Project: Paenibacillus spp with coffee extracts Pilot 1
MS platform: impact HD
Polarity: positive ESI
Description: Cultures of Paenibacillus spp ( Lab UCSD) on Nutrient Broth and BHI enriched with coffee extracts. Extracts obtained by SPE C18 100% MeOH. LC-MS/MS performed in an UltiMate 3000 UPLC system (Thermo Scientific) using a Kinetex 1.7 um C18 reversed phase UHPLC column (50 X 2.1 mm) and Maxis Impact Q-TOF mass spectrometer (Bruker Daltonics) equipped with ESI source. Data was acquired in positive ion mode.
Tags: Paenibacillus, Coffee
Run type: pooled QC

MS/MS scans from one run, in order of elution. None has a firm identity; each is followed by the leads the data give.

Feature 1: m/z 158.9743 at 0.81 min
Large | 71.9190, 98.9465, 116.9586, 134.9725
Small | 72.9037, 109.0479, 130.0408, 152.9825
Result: Reads as inorganic or metal-containing ion. (p = 0.80)

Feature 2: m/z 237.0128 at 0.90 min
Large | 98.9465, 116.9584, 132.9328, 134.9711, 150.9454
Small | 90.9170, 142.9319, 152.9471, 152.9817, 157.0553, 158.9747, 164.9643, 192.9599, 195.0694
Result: Reads as inorganic or metal-containing ion. (p = 0.80)

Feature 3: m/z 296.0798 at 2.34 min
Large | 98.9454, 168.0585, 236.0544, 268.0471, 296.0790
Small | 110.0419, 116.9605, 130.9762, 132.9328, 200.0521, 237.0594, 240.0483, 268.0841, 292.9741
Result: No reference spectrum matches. No confident formula. Precursor loses CO to 268.0841, C2H4 to 268.0471.

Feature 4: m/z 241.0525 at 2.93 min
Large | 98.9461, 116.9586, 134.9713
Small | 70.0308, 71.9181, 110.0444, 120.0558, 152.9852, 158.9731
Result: Reads as inorganic or metal-containing ion. (p = 0.80)

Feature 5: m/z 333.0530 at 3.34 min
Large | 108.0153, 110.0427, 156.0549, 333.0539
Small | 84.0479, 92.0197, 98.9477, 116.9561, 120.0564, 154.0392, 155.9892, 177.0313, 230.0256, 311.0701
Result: Reads as inorganic or metal-containing ion. A better scan would help confirm this. (p = 0.65)

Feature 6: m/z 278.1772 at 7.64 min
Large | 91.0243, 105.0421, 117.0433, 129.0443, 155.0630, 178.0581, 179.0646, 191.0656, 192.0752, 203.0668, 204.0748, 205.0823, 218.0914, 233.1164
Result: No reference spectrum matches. No confident formula.
